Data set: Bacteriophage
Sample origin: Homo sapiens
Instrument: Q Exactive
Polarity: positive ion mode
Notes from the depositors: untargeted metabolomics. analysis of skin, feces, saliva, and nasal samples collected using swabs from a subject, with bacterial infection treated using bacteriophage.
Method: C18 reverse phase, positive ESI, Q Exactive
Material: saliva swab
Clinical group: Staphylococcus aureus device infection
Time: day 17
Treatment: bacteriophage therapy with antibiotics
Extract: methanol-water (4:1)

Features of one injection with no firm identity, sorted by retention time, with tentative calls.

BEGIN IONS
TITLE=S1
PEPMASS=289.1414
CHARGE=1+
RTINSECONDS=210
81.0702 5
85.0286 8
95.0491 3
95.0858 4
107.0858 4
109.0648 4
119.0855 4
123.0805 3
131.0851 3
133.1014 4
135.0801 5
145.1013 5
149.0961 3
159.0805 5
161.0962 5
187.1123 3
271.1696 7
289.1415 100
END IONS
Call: Ion formula probably C15H22NaO4+. (p = 0.68).
Annotated peaks: 289.1415 C15H22NaO4+ (precursor); 187.1123 C13H15O+; 161.0962 C11H13O+; 159.0805 C11H11O+; 149.0961 C10H13O+; 145.1013 C11H13+; 135.0801 C9H11O+; 133.1014 C10H13+; 131.0851 C10H11+; 123.0805 C8H11O+; 119.0855 C9H11+; 109.0648 C7H9O+; 107.0858 C8H11+; 95.0858 C7H11+; 95.0491 C6H7O+; 85.0286 C4H5O2+; 81.0702 C6H9+

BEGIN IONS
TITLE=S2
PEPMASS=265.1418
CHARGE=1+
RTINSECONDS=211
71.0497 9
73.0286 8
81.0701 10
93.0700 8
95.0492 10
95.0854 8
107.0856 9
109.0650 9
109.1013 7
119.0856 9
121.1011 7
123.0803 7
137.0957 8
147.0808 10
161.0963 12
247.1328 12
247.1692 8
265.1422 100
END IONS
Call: Ion formula probably C13H22NaO4+. Possibly formed in the source. (p = 0.69).
Annotated peaks: 265.1422 C13H22NaO4+ (precursor); 161.0963 C11H13O+; 147.0808 C10H11O+; 137.0957 C9H13O+; 123.0803 C8H11O+; 121.1011 C9H13+; 119.0856 C9H11+; 109.1013 C8H13+; 109.0650 C7H9O+; 107.0856 C8H11+; 95.0854 C7H11+; 95.0492 C6H7O+; 93.0700 C7H9+; 81.0701 C6H9+; 73.0286 C3H5O2+; 71.0497 C4H7O+

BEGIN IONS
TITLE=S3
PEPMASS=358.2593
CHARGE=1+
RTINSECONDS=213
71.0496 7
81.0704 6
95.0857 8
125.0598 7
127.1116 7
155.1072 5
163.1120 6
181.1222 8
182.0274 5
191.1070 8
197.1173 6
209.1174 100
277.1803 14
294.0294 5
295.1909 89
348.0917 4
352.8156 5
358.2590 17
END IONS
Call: Fragments with one fitting formula: 127.1116 C8H15O+, 125.0598 C7H9O2+, 95.0857 C7H11+, 81.0704 C6H9+, 71.0496 C4H7O+. Ranked ion formulas (unconfirmed): C19H36NO5+ (score 0.41, explains 68%). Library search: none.

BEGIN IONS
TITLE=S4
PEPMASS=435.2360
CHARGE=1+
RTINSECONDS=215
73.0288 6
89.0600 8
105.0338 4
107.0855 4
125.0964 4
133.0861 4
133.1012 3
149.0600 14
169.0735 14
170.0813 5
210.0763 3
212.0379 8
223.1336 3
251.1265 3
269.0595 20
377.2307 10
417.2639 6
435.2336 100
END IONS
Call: Ion formula probably C22H36NaO7+. A better scan would help confirm this. (p = 0.75).
Annotated peaks: 435.2336 C22H36NaO7+ (precursor); 377.2307 C20H34NaO5+ loss of C2H2O2; 251.1265 C12H20NaO4+; 223.1336 C13H19O3+; 149.0600 C9H9O2+; 133.1012 C10H13+; 133.0861 C6H13O3+; 125.0964 C8H13O+; 107.0855 C8H11+; 105.0338 C7H5O+; 89.0600 C4H9O2+; 73.0288 C3H5O2+

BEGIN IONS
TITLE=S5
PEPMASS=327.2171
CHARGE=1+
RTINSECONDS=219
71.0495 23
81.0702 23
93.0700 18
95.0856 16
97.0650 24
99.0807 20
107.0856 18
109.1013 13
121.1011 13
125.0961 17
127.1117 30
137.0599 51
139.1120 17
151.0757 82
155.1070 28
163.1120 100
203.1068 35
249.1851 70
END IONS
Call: Ion C18H31O5+, likely [M+H]+ of C18H30O5; structure open. (p = 0.72).
Possible structures for C18H30O5 [M+H]+ (probability): CC1CCC2C(C)C(CCCO)OC3OC4(C)CCC1C32OO4: 0.14; other: 0.86
Annotated peaks: 249.1851 C16H25O2+ loss of C2H6O3; 163.1120 C11H15O+; 155.1070 C9H15O2+; 151.0757 C9H11O2+; 139.1120 C9H15O+; 137.0599 C8H9O2+; 127.1117 C8H15O+; 125.0961 C8H13O+; 121.1011 C9H13+; 109.1013 C8H13+; 107.0856 C8H11+; 99.0807 C6H11O+; 97.0650 C6H9O+; 95.0856 C7H11+; 93.0700 C7H9+; 81.0702 C6H9+; 71.0495 C4H7O+

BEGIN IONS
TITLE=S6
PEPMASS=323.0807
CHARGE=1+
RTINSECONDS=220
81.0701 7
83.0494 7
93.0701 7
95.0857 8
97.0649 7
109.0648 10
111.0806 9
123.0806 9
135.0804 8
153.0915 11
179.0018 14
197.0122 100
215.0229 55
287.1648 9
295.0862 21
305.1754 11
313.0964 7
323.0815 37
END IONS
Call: Reads as metal adduct ion. A better scan would help confirm this. (p = 0.68)

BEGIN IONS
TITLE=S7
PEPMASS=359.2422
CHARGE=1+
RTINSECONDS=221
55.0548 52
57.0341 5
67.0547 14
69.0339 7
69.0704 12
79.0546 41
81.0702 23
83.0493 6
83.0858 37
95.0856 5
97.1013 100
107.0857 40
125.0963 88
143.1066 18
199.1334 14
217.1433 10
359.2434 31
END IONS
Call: Ranked ion formulas (unconfirmed): C19H35O6+ (score 0.68, explains 98%). If right, neutral C19H34O6, [M+H]+. Under C19H35O6+: main product ions: 217.1433 C11H21O4+, 199.1334 C11H19O3+, 143.1066 C8H15O2+, 125.0963 C8H13O+, 107.0857 C8H11+, 97.1013 C7H13+, 95.0856 C7H11+, 83.0858 C6H11+, 83.0493 C5H7O+, 81.0702 C6H9+, 79.0546 C6H7+, 69.0704 C5H9+, 69.0339 C4H5O+, 67.0547 C5H7+, 57.0341 C3H5O+, 55.0548 C4H7+. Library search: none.

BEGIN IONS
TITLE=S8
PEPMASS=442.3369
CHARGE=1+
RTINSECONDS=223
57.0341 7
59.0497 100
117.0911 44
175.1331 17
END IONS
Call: [M+NH4]+ of C21H44O8, probably PPG (7), CC(O)COC(C)COC(C)COC(C)COC(C)COC(C)COC(C)CO. (p = 0.86).
Possible structures for C21H44O8 [M+NH4]+ (probability): PPG (7), CC(O)COC(C)COC(C)COC(C)COC(C)COC(C)COC(C)CO: 0.86; CC(O)COCC(C)OCC(C)OCC(C)OCC(C)OCC(C)OCC(C)O: 0.03; other: 0.11
Annotated peaks: 175.1331 C9H19O3+; 117.0911 C6H13O2+; 59.0497 C3H7O+; 57.0341 C3H5O+

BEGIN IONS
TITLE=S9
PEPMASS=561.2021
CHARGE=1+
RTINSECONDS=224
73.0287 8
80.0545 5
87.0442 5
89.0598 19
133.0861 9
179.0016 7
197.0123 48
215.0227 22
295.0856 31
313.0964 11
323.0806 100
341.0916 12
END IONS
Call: Fragments with one fitting formula: 133.0861 C6H13O3+, 89.0598 C4H9O2+, 87.0442 C4H7O2+, 73.0287 C3H5O2+. Possible markers: 89.0598 (polyethylene glycol unit). No formula scored well. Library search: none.

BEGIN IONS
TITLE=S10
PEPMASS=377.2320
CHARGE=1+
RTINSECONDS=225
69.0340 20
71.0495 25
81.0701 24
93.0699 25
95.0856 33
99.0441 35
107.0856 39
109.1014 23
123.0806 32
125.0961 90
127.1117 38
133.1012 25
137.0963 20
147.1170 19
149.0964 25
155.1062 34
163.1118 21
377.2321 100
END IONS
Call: Ion formula probably C22H33O5+. (p = 0.84).
Annotated peaks: 377.2321 C22H33O5+ (precursor); 163.1118 C11H15O+; 155.1062 C9H15O2+; 149.0964 C10H13O+; 147.1170 C11H15+; 137.0963 C9H13O+; 133.1012 C10H13+; 127.1117 C8H15O+; 125.0961 C8H13O+; 123.0806 C8H11O+; 109.1014 C8H13+; 107.0856 C8H11+; 99.0441 C5H7O2+; 95.0856 C7H11+; 93.0699 C7H9+; 81.0701 C6H9+; 71.0495 C4H7O+; 69.0340 C4H5O+

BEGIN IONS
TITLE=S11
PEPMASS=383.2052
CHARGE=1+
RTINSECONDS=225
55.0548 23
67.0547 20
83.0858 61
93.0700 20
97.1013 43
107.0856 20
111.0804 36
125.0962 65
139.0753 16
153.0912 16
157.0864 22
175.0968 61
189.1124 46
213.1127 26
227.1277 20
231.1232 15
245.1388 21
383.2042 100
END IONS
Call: Ranked ion formulas (unconfirmed): C20H31O7+ (score 0.81, explains 100%). Under C20H31O7+: peaks explained: 245.1388 C12H21O5+, 231.1232 C11H19O5+, 227.1277 C12H19O4+, 213.1127 C11H17O4+, 189.1124 C9H17O4+, 175.0968 C8H15O4+, 157.0864 C8H13O3+, 153.0912 C9H13O2+, 139.0753 C8H11O2+, 125.0962 C8H13O+, 111.0804 C7H11O+, 107.0856 C8H11+, 97.1013 C7H13+, 93.0700 C7H9+, 83.0858 C6H11+, 67.0547 C5H7+, 55.0548 C4H7+. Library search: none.

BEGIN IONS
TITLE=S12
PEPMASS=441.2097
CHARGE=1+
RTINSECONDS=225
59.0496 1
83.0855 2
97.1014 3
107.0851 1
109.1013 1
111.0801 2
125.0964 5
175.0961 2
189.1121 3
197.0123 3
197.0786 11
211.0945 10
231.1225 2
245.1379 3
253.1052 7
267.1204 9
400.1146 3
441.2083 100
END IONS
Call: Ion formula probably C20H34NaO9+.
Annotated peaks: 441.2083 C20H34NaO9+ (precursor); 267.1204 C12H20NaO5+; 253.1052 C11H18NaO5+; 245.1379 C12H21O5+; 231.1225 C11H19O5+; 211.0945 C9H16NaO4+; 197.0786 C8H14NaO4+; 189.1121 C9H17O4+; 175.0961 C8H15O4+; 125.0964 C8H13O+; 111.0801 C7H11O+; 109.1013 C8H13+; 107.0851 C8H11+; 97.1014 C7H13+; 83.0855 C6H11+; 59.0496 C3H7O+

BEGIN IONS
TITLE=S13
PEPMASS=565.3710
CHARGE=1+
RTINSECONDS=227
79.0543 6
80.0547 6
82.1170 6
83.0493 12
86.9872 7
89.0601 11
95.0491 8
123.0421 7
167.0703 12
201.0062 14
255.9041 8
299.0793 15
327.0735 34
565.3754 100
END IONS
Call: Fragments with one fitting formula: 95.0491 C6H7O+, 89.0601 C4H9O2+, 83.0493 C5H7O+, 79.0543 C6H7+. Possible markers: 89.0601 (polyethylene glycol unit). No formula scored well. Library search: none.

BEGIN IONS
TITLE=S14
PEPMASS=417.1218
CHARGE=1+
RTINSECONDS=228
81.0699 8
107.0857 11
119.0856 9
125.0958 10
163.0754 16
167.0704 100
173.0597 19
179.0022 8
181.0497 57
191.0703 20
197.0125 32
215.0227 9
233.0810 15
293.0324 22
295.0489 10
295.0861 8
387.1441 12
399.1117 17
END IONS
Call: Losses from the precursor: H2O to 399.1117. Fragments with one fitting formula: 125.0958 C8H13O+, 119.0856 C9H11+, 107.0857 C8H11+, 81.0699 C6H9+. No formula scored well. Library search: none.

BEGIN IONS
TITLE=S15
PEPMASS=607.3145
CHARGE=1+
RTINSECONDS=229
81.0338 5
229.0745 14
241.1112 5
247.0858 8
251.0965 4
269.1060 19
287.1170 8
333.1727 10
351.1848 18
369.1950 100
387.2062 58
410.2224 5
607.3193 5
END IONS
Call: Ion C33H43N4O7+, likely [M+H]+ of C33H42N4O7; structure open. A better scan would help confirm this. (p = 0.73).
Annotated peaks: 607.3193 C33H43N4O7+ (precursor); 410.2224 C27H28N3O+; 387.2062 C25H27N2O2+; 369.1950 C22H27NO4+•; 351.1848 C25H23N2+; 333.1727 C22H23NO2+•; 229.0745 C13H11NO3+•; 81.0338 C5H5O+

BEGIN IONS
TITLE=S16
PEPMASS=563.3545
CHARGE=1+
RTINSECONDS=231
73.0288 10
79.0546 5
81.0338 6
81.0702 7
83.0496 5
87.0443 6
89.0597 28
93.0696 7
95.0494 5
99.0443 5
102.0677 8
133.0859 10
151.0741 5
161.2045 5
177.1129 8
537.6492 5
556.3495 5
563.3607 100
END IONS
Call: Fragments with one fitting formula: 133.0859 C6H13O3+, 99.0443 C5H7O2+, 95.0494 C6H7O+, 93.0696 C7H9+, 89.0597 C4H9O2+, 87.0443 C4H7O2+, 83.0496 C5H7O+, 81.0702 C6H9+, 81.0338 C5H5O+, 79.0546 C6H7+, 73.0288 C3H5O2+. Possible markers: 133.0859 (polyethylene glycol unit), 89.0597 (polyethylene glycol unit). Ranked ion formulas (unconfirmed): C27H51N2O10+ (score 0.10, explains 74%). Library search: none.

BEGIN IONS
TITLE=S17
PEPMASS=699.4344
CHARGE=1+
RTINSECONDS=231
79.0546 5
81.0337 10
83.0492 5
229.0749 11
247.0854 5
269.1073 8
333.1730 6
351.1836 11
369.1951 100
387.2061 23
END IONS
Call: Fragments with one fitting formula: 83.0492 C5H7O+, 81.0337 C5H5O+, 79.0546 C6H7+. No formula scored well. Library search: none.

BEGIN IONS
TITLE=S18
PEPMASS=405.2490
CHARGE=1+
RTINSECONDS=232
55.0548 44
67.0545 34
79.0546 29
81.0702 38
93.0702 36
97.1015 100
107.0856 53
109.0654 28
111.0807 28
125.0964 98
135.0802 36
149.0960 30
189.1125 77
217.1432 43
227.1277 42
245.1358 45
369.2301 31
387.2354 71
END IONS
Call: Ion formula probably C20H37O8+.
Annotated peaks: 227.1277 C12H19O4+; 217.1432 C11H21O4+; 189.1125 C9H17O4+; 149.0960 C10H13O+; 135.0802 C9H11O+; 125.0964 C8H13O+; 111.0807 C7H11O+; 109.0654 C7H9O+; 107.0856 C8H11+; 97.1015 C7H13+; 93.0702 C7H9+; 81.0702 C6H9+; 79.0546 C6H7+; 67.0545 C5H7+; 55.0548 C4H7+

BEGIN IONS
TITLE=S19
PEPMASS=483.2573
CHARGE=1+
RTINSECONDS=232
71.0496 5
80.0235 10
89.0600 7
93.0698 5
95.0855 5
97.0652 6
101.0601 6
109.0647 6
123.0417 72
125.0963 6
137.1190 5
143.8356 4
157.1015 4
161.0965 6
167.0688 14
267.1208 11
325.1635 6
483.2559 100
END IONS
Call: Ion formula probably C23H40NaO9+. Another ion of the same compound would help confirm this. (p = 0.56).
Annotated peaks: 483.2559 C23H40NaO9+ (precursor); 325.1635 C15H26NaO6+; 267.1208 C12H20NaO5+; 167.0688 C7H12NaO3+; 161.0965 C11H13O+; 157.1015 C12H13+; 125.0963 C8H13O+; 123.0417 C5H8NaO2+; 109.0647 C7H9O+; 101.0601 C5H9O2+; 97.0652 C6H9O+; 95.0855 C7H11+; 93.0698 C7H9+; 89.0600 C4H9O2+; 71.0496 C4H7O+

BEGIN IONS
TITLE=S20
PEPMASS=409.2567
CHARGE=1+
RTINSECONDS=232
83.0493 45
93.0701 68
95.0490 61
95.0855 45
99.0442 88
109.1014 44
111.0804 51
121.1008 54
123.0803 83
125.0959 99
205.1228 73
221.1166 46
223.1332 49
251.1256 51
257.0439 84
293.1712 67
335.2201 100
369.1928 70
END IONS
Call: Fragments with one fitting formula: 125.0959 C8H13O+, 123.0803 C8H11O+, 121.1008 C9H13+, 111.0804 C7H11O+, 109.1014 C8H13+, 99.0442 C5H7O2+, 95.0855 C7H11+, 95.0490 C6H7O+, 93.0701 C7H9+, 83.0493 C5H7O+. Ranked ion formulas (unconfirmed): C21H36F3O4+ (score 0.12, explains 80%). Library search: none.

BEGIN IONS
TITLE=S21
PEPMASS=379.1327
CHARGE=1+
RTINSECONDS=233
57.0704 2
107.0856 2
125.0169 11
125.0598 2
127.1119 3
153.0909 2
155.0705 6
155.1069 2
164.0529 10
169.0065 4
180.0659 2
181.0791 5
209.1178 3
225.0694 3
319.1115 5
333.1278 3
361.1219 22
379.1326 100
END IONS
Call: Ion C18H23N2O5S+, likely [M+H]+ of C18H22N2O5S; structure open. (p = 0.81).
Annotated peaks: 379.1326 C18H23N2O5S+ (precursor); 361.1219 C18H21N2O4S+ loss of H2O; 333.1278 C17H21N2O3S+ loss of CH2O2; 319.1115 C16H19N2O3S+ loss of C2H4O2; 225.0694 C10H13N2O2S+; 209.1178 C12H17O3+; 181.0791 C9H13N2S+; 180.0659 C9H10NO3+; 169.0065 C6H5N2O2S+; 164.0529 C9H10NS+; 155.1069 C9H15O2+; 155.0705 C8H11O3+; 153.0909 C9H13O2+; 127.1119 C8H15O+; 125.0598 C7H9O2+; 125.0169 C5H5N2S+; 107.0856 C8H11+; 57.0704 C4H9+

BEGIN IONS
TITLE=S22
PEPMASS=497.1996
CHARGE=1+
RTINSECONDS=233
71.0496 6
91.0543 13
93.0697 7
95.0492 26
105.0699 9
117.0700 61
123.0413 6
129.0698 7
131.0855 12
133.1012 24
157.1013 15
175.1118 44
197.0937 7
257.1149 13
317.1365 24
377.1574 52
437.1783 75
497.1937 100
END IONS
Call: Losses from the precursor: C2H4O2 to 437.1783, C6H12O6 to 317.1365. Fragments with one fitting formula: 157.1013 C12H13+, 133.1012 C10H13+, 131.0855 C10H11+, 129.0698 C10H9+, 117.0700 C9H9+, 105.0699 C8H9+, 95.0492 C6H7O+, 93.0697 C7H9+, 91.0543 C7H7+, 71.0496 C4H7O+. Possible markers: 91.0543 (benzyl or tropylium). Ranked ion formulas (unconfirmed): C22H34NaO11+ (score 0.45, explains 97%). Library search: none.

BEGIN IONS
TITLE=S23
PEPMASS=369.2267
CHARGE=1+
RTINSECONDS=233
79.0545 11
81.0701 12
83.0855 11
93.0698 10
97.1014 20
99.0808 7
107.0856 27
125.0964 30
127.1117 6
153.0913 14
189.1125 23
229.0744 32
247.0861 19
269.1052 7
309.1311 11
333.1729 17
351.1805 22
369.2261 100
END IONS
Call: Ion formula probably C20H33O6+. A better scan would help confirm this. (p = 0.82).
Annotated peaks: 369.2261 C20H33O6+ (precursor); 189.1125 C9H17O4+; 153.0913 C9H13O2+; 127.1117 C8H15O+; 125.0964 C8H13O+; 107.0856 C8H11+; 99.0808 C6H11O+; 97.1014 C7H13+; 93.0698 C7H9+; 83.0855 C6H11+; 81.0701 C6H9+; 79.0545 C6H7+

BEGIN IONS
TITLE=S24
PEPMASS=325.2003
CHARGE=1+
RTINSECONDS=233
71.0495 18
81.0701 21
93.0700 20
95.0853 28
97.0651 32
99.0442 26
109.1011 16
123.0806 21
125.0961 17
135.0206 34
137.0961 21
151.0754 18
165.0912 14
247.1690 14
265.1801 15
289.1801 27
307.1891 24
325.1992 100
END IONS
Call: Losses from the precursor: H2O to 307.1891, 2 H2O to 289.1801, C2H4O2 to 265.1801. Fragments with one fitting formula: 137.0961 C9H13O+, 125.0961 C8H13O+, 123.0806 C8H11O+, 109.1011 C8H13+, 99.0442 C5H7O2+, 97.0651 C6H9O+, 95.0853 C7H11+, 93.0700 C7H9+, 81.0701 C6H9+, 71.0495 C4H7O+. No formula scored well. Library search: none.

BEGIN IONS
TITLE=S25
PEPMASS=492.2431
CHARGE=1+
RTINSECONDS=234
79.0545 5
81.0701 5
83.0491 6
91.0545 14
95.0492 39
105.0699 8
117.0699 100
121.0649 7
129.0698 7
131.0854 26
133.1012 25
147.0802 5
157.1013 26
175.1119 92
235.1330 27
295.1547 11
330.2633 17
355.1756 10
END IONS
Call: Ion C22H38NO11+, likely [M+NH4]+ of C22H34O11; structure open. (p = 0.89).
Annotated peaks: 355.1756 C18H27O7+; 330.2633 C18H36NO4+; 295.1547 C16H23O5+; 235.1330 C14H19O3+; 175.1119 C12H15O+; 157.1013 C12H13+; 147.0802 C10H11O+; 133.1012 C10H13+; 131.0854 C10H11+; 129.0698 C10H9+; 121.0649 C8H9O+; 117.0699 C9H9+; 105.0699 C8H9+; 95.0492 C6H7O+; 91.0545 C7H7+; 83.0491 C5H7O+; 81.0701 C6H9+; 79.0545 C6H7+
